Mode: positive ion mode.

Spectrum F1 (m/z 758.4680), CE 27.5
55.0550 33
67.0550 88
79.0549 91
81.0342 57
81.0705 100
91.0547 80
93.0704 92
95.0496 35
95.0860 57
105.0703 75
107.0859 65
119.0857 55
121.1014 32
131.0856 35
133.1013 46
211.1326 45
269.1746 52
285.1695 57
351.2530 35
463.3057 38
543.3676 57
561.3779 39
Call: Assigned ions: 93.0704 C7H9+, 81.0705 C6H9+, 79.0549 C6H7+. Likely formula C39H64O13 ([M+NH4]+, ion C39H68NO13+). (p = 0.79).

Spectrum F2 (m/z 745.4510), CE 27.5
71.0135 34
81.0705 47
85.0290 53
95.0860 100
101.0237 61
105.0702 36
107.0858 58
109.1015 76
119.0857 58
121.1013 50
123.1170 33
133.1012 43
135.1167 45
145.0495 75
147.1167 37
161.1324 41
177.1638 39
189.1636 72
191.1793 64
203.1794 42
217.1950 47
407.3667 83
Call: Fragment formulas: 407.3667 C30H47+, 191.1793 C14H23+, 189.1636 C14H21+, 145.0495 C6H9O4+, 109.1015 C8H13+, 95.0860 C7H11+. Best ion formula, uncertain: C42H65O11+. (p = 0.63).

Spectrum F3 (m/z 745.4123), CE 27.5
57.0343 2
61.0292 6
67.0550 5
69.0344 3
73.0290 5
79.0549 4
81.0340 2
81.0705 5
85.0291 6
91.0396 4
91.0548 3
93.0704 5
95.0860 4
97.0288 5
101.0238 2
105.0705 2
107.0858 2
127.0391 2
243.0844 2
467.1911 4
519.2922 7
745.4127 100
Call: Main product ions: 519.2922 C27H44NaO8+, 85.0291 C4H5O2+, 73.0290 C3H5O2+, 61.0292 C2H5O2+. Likely formula C39H62O12 ([M+Na]+, ion C39H62NaO12+). (p = 0.77).

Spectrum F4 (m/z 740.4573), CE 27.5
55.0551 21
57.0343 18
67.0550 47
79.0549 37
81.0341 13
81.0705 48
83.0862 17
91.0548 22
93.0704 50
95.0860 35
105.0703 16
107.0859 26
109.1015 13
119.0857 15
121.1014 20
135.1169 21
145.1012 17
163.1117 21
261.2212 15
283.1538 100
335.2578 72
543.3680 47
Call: Fragment formulas: 335.2578 C21H35O3+, 283.1538 C15H23O5+. Best ion formula, uncertain: C39H66NO12+. (p = 0.64).

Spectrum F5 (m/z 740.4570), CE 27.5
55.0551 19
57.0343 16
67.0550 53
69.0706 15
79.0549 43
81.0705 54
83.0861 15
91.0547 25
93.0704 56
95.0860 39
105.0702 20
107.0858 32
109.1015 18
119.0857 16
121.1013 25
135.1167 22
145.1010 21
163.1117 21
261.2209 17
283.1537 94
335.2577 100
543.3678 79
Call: Main product ions: 335.2577 C21H35O3+, 283.1537 C15H23O5+. Best ion formula, uncertain: C39H66NO12+. (p = 0.64).

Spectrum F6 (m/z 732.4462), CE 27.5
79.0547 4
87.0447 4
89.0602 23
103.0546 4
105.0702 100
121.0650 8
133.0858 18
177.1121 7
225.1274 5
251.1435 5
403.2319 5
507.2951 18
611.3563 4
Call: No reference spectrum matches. No confident formula. By mass alone: 133.0858 C6H13O3+, 121.0650 C8H9O+, 105.0702 C8H9+, 89.0602 C4H9O2+. Often a marker: 133.0858 (polyethylene glycol unit), 89.0602 (polyethylene glycol unit); isomers are possible.

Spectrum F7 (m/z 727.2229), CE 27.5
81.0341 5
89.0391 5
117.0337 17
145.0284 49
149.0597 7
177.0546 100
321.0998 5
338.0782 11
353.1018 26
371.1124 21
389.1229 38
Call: Peaks explained: 389.1229 C20H21O8+, 371.1124 C20H19O7+, 353.1018 C20H17O6+, 177.0546 C10H9O3+, 145.0284 C9H5O2+, 117.0337 C8H5O+. Likely formula C36H38O16 ([M+H]+, ion C36H39O16+). (p = 0.89).

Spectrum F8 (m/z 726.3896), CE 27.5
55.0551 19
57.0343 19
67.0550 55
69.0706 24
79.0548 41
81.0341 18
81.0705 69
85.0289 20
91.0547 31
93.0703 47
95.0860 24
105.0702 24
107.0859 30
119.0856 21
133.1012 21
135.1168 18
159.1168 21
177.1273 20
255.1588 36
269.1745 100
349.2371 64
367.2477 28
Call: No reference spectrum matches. Tentative formulas, best first: C33H60NO16+, score 0.75. Top candidate: [M+NH4]+ of C33H56O16. If C33H60NO16+: fragment formulas: 349.2371 C21H33O4+, 269.1745 C15H25O4+, 81.0705 C6H9+.

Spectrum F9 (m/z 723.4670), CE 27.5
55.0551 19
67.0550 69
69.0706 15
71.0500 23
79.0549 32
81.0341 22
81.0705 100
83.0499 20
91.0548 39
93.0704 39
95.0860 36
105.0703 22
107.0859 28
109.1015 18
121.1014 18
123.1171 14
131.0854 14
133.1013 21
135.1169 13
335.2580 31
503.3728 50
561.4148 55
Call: Peaks explained: 81.0705 C6H9+, 67.0550 C5H7+. Best ion formula, uncertain: C40H67O11+. (p = 0.56).

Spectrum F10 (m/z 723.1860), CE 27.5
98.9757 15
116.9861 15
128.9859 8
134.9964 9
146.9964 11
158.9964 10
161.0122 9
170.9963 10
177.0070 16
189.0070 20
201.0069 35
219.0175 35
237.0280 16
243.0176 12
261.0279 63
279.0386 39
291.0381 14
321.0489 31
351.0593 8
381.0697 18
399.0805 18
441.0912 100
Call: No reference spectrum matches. No confident formula. Precursor loses C12H20O10 to 399.0805.

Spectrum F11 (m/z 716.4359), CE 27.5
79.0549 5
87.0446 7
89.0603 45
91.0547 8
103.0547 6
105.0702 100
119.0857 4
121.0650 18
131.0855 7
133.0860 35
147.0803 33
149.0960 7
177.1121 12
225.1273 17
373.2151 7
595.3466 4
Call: Best ion formula, uncertain: C40H62NO10+. (p = 0.57).

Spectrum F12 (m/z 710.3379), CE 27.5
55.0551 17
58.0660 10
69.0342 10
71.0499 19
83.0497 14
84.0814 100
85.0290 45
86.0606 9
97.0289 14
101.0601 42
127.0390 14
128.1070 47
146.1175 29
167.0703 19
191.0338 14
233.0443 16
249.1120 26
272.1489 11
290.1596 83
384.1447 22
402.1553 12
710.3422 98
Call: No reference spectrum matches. Tentative formulas, best first: C35H52NO14+, score 0.48. By mass alone: 146.1175 C7H16NO2+, 128.1070 C7H14NO+, 101.0601 C5H9O2+, 85.0290 C4H5O2+, 84.0814 C5H10N+. Often a marker: 84.0814 (lysine or pipecolate immonium); isomers are possible.

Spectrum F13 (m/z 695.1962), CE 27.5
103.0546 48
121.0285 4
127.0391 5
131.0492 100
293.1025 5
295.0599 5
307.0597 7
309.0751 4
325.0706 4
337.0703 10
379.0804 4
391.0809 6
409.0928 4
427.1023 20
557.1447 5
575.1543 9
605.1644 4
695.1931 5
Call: Main product ions: 427.1023 C22H19O9+, 337.0703 C19H13O6+, 131.0492 C9H7O+, 103.0546 C8H7+. Likely formula C35H34O15 ([M+H]+, ion C35H35O15+). Class: Flavonoids. (p = 0.80).
Chance of each structure for C35H34O15 [M+H]+: O=C(C=Cc1ccccc1)OC1C(c2c(O)c(C3OCC(O)C(O)C3O)c(O)c3c(=O)cc(-c4ccc(O)cc4)oc23)OC(CO)C(O)C1O (in silico) (8%) | O=C(C=Cc1ccccc1)OC1C(c2c(O)c(C3OCC(O)C(O)C3O)c3oc(-c4ccc(O)cc4)cc(=O)c3c2O)OC(CO)C(O)C1O (in silico) (7%) | none of these (85%)

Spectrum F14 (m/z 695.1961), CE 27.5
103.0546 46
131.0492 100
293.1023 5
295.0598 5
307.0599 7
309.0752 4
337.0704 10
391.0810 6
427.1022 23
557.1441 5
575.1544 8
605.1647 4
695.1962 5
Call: Main product ions: 427.1022 C22H19O9+, 337.0704 C19H13O6+, 131.0492 C9H7O+, 103.0546 C8H7+. Likely formula C35H34O15 ([M+H]+, ion C35H35O15+). (p = 0.81).
Chance of each structure for C35H34O15 [M+H]+: O=C(C=Cc1ccccc1)OC1C(c2c(O)c(C3OCC(O)C(O)C3O)c(O)c3c(=O)cc(-c4ccc(O)cc4)oc23)OC(CO)C(O)C1O (in silico) (8%) | O=C(C=Cc1ccccc1)OC1C(c2c(O)c(C3OCC(O)C(O)C3O)c3oc(-c4ccc(O)cc4)cc(=O)c3c2O)OC(CO)C(O)C1O (in silico) (7%) | none of these (85%)

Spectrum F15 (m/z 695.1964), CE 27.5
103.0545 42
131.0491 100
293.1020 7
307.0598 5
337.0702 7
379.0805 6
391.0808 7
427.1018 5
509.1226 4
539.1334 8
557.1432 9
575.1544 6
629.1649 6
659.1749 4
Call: Likely formula C35H34O15 ([M+H]+, ion C35H35O15+). (p = 0.83).
Chance of each structure for C35H34O15 [M+H]+: O=C(C=Cc1ccccc1)OC1C(c2c(O)c(C3OCC(O)C(O)C3O)c(O)c3c(=O)cc(-c4ccc(O)cc4)oc23)OC(CO)C(O)C1O (in silico) (8%) | O=C(C=Cc1ccccc1)OC1C(c2c(O)c(C3OCC(O)C(O)C3O)c3oc(-c4ccc(O)cc4)cc(=O)c3c2O)OC(CO)C(O)C1O (in silico) (7%) | none of these (85%)

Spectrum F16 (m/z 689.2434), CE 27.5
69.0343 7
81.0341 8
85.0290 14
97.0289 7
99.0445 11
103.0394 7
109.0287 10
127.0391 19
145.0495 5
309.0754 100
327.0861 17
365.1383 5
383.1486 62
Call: Fragment formulas: 383.1486 C22H23O6+, 327.0861 C18H15O6+, 309.0754 C18H13O5+, 127.0391 C6H7O3+, 99.0445 C5H7O2+, 85.0290 C4H5O2+. Likely formula C34H40O15 ([M+H]+, ion C34H41O15+). (p = 0.84).

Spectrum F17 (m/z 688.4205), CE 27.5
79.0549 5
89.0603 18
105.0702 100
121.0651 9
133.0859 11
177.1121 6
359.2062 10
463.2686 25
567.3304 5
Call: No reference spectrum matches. No confident formula. By mass alone: 133.0859 C6H13O3+, 121.0651 C8H9O+, 105.0702 C8H9+, 89.0603 C4H9O2+. Often a marker: 89.0603 (polyethylene glycol unit); isomers are possible.

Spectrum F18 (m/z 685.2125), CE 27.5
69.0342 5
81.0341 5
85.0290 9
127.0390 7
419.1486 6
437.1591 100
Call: Main product ions: 437.1591 C25H25O7+, 127.0390 C6H7O3+, 85.0290 C4H5O2+. Likely formula C34H36O15 ([M+H]+, ion C34H37O15+). (p = 0.88).

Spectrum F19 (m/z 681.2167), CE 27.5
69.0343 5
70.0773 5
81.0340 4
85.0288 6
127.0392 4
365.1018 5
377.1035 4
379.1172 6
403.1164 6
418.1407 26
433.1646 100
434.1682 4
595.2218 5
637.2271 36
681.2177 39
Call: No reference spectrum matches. Tentative formulas, best first: C35H37O14+, score 0.69. Top candidate: [M+H]+ of C35H36O14. Precursor loses CO2 to 637.2271. By mass alone: 85.0288 C4H5O2+.

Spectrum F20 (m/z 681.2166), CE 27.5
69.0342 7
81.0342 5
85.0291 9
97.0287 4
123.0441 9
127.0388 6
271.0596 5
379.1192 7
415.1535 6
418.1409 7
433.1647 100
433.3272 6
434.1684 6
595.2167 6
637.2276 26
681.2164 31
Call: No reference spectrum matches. Tentative formulas, best first: C35H37O14+, score 0.83. Top candidate: [M+H]+ of C35H36O14. If C35H37O14+: fragments: 637.2276 C34H37O12+, 433.1647 C26H25O6+, 123.0441 C7H7O2+. Precursor loses CO2 to 637.2276.

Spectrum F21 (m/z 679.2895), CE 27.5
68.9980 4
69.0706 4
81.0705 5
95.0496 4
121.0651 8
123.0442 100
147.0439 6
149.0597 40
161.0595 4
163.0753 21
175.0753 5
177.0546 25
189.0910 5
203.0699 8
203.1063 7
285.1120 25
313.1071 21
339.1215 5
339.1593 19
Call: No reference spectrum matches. No confident formula. By mass alone: 123.0442 C7H7O2+, 121.0651 C8H9O+, 81.0705 C6H9+.

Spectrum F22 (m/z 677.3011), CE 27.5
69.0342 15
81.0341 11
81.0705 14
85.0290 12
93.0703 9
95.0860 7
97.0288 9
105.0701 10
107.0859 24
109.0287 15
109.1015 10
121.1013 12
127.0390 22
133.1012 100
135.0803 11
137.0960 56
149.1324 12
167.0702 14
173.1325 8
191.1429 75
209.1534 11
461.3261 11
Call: Assigned ions: 191.1429 C13H19O+, 137.0960 C9H13O+, 133.1012 C10H13+, 107.0859 C8H11+. Likely formula C31H48O16 ([M+H]+, ion C31H49O16+). (p = 0.81).

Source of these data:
Study organism: Ormosia hosiei
Instrument: Q Exactive
Dataset: Reference metabolome of Ormosia hosiei, several tissues, redundant spectra removed
